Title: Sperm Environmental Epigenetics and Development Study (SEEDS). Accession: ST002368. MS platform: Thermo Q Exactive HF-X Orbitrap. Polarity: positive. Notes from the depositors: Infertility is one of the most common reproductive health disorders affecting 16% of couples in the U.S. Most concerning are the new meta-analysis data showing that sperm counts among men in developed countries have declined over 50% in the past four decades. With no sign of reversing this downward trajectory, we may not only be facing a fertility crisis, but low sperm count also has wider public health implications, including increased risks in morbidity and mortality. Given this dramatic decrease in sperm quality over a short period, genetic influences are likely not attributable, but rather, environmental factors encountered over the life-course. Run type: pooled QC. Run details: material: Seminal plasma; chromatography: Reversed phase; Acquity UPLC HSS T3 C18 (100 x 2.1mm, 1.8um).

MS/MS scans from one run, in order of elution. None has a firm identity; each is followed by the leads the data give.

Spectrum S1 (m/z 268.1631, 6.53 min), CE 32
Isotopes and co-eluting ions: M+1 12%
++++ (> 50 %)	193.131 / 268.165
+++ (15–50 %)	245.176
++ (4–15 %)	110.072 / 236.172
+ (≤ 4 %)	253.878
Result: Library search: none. No confident formula. Neutral losses: C2H5NO2 to 193.131.

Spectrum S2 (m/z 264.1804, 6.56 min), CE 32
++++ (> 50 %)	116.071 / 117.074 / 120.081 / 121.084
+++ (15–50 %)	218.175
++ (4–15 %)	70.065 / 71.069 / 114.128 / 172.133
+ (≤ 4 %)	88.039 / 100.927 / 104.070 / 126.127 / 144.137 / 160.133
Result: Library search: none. No confident formula. Fragments with one fitting formula: 116.071 C5H10NO2+, 114.128 C7H16N+, 70.065 C4H8N+. The spectrum may be mixed.

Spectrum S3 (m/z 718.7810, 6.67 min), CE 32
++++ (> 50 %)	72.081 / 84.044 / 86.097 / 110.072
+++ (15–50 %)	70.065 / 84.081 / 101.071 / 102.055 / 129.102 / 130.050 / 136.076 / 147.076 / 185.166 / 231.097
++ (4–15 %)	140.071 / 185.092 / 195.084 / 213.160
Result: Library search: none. No confident formula. Fragments with one fitting formula: 147.076 C5H11N2O3+, 140.071 C7H10NO2+, 136.076 C8H10NO+, 130.050 C5H8NO3+, 129.102 C6H13N2O+, 110.072 C5H8N3+, 102.055 C4H8NO2+, 101.071 C4H9N2O+, 86.097 C5H12N+, 84.081 C5H10N+, 84.044 C4H6NO+, 72.081 C4H10N+, 70.065 C4H8N+. The spectrum may be mixed.

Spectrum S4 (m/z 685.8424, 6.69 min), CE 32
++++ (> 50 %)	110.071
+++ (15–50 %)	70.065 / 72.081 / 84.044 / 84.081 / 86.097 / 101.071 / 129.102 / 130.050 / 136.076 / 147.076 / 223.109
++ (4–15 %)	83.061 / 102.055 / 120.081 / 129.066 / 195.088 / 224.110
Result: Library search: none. No confident formula. Fragments with one fitting formula: 147.076 C5H11N2O3+, 136.076 C8H10NO+, 130.050 C5H8NO3+, 129.066 C5H9N2O2+, 120.081 C8H10N+, 110.071 C5H8N3+, 102.055 C4H8NO2+, 101.071 C4H9N2O+, 86.097 C5H12N+, 84.081 C5H10N+, 84.044 C4H6NO+, 83.061 C4H7N2+, 72.081 C4H10N+, 70.065 C4H8N+. The spectrum may be mixed.

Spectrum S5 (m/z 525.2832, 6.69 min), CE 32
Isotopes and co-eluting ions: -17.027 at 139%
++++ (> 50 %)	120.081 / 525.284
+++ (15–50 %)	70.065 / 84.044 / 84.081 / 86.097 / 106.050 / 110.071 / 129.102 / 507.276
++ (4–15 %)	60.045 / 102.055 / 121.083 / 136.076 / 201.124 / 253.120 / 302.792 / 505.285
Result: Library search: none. No confident formula. Fragments with one fitting formula: 136.076 C8H10NO+, 120.081 C8H10N+, 110.071 C5H8N3+, 106.050 C3H8NO3+, 102.055 C4H8NO2+, 86.097 C5H12N+, 84.081 C5H10N+, 84.044 C4H6NO+, 70.065 C4H8N+, 60.045 C2H6NO+.

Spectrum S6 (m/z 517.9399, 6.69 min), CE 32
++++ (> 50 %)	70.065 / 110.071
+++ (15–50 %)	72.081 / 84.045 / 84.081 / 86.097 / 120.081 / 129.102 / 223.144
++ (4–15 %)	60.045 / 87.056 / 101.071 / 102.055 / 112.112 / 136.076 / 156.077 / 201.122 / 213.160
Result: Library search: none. No confident formula. Fragments with one fitting formula: 156.077 C6H10N3O2+, 136.076 C8H10NO+, 129.102 C6H13N2O+, 120.081 C8H10N+, 112.112 C7H14N+, 110.071 C5H8N3+, 102.055 C4H8NO2+, 101.071 C4H9N2O+, 87.056 C3H7N2O+, 86.097 C5H12N+, 84.081 C5H10N+, 84.045 C4H6NO+, 72.081 C4H10N+, 70.065 C4H8N+, 60.045 C2H6NO+. The spectrum may be mixed.

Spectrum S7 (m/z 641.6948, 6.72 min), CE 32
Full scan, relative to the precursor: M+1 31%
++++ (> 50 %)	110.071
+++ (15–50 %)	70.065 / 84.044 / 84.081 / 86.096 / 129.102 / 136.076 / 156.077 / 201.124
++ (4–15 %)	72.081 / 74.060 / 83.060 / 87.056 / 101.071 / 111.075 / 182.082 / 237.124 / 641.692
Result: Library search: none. No confident formula. Fragments with one fitting formula: 136.076 C8H10NO+, 129.102 C6H13N2O+, 110.071 C5H8N3+, 101.071 C4H9N2O+, 87.056 C3H7N2O+, 86.096 C5H12N+, 84.081 C5H10N+, 84.044 C4H6NO+, 83.060 C4H7N2+, 74.060 C3H8NO+, 72.081 C4H10N+, 70.065 C4H8N+.

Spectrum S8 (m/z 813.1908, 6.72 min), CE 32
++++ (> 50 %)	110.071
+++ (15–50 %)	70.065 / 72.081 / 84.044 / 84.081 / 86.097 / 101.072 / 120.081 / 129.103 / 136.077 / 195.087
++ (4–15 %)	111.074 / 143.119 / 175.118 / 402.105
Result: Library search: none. No confident formula. Fragments with one fitting formula: 129.103 C6H13N2O+, 120.081 C8H10N+, 110.071 C5H8N3+, 101.072 C4H9N2O+, 86.097 C5H12N+, 84.081 C5H10N+, 84.044 C4H6NO+, 72.081 C4H10N+, 70.065 C4H8N+.

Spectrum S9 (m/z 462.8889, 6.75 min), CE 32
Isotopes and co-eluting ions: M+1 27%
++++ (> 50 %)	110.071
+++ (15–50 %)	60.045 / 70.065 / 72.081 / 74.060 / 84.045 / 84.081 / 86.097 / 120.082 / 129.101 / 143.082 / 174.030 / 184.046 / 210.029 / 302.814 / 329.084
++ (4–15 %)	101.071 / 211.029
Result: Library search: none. No confident formula. Fragments with one fitting formula: 143.082 C6H11N2O2+, 110.071 C5H8N3+, 101.071 C4H9N2O+, 86.097 C5H12N+, 84.081 C5H10N+, 84.045 C4H6NO+, 74.060 C3H8NO+, 72.081 C4H10N+, 70.065 C4H8N+, 60.045 C2H6NO+.

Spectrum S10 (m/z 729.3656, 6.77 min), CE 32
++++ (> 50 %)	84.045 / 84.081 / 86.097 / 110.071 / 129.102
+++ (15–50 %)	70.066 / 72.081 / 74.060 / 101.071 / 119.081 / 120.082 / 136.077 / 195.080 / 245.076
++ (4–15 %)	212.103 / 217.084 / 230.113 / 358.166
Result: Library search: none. No confident formula. Fragments with one fitting formula: 129.102 C6H13N2O+, 119.081 C4H11N2O2+, 110.071 C5H8N3+, 101.071 C4H9N2O+, 86.097 C5H12N+, 84.081 C5H10N+, 84.045 C4H6NO+, 74.060 C3H8NO+, 72.081 C4H10N+, 70.066 C4H8N+. The spectrum may be mixed.

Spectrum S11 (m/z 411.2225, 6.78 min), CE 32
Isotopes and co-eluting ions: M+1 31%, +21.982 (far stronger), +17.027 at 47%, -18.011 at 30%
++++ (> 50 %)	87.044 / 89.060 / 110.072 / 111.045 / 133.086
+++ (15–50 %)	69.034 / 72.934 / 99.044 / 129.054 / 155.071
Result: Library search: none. Tentative formulas, best first: C18H35O10+ (83% of fragment height). Top candidate: [M+H]+ of C18H34O10. If C18H35O10+: fragment formulas: 155.071 C8H11O3+, 133.086 C6H13O3+, 129.054 C6H9O3+, 111.045 C6H7O2+, 99.044 C5H7O2+, 89.060 C4H9O2+, 87.044 C4H7O2+, 69.034 C4H5O+.

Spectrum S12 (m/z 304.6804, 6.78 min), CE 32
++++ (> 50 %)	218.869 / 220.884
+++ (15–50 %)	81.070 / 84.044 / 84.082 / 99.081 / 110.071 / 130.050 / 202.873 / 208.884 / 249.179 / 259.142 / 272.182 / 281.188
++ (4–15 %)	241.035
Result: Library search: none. No confident formula. Fragments with one fitting formula: 99.081 C6H11O+, 84.044 C4H6NO+, 81.070 C6H9+.

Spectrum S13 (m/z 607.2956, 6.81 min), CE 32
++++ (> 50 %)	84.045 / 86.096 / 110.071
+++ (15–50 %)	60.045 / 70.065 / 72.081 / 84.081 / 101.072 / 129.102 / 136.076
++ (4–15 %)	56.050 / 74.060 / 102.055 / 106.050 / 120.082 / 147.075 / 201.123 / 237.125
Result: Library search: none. No confident formula. Fragments with one fitting formula: 136.076 C8H10NO+, 129.102 C6H13N2O+, 110.071 C5H8N3+, 106.050 C3H8NO3+, 102.055 C4H8NO2+, 101.072 C4H9N2O+, 86.096 C5H12N+, 84.081 C5H10N+, 84.045 C4H6NO+, 74.060 C3H8NO+, 72.081 C4H10N+, 70.065 C4H8N+, 60.045 C2H6NO+, 56.050 C3H6N+. The spectrum may be mixed.

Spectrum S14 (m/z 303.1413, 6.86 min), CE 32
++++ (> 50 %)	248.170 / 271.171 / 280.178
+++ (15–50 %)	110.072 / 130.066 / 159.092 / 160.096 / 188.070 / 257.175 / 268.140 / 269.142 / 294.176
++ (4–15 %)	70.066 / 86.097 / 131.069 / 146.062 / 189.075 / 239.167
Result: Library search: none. No confident formula. Fragments with one fitting formula: 110.072 C5H8N3+, 86.097 C5H12N+, 70.066 C4H8N+. The spectrum may be mixed.

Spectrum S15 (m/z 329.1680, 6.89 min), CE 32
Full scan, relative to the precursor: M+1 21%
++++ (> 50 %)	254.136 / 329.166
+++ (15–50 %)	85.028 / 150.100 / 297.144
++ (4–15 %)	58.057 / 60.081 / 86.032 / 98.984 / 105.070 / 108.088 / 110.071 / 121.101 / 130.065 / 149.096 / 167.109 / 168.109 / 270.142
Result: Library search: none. No confident formula. Neutral losses: C2H5NO2 to 254.136. Fragments with one fitting formula: 149.096 C10H13O+, 130.065 C9H8N+, 105.070 C8H9+, 85.028 C4H5O2+, 60.081 C3H10N+.
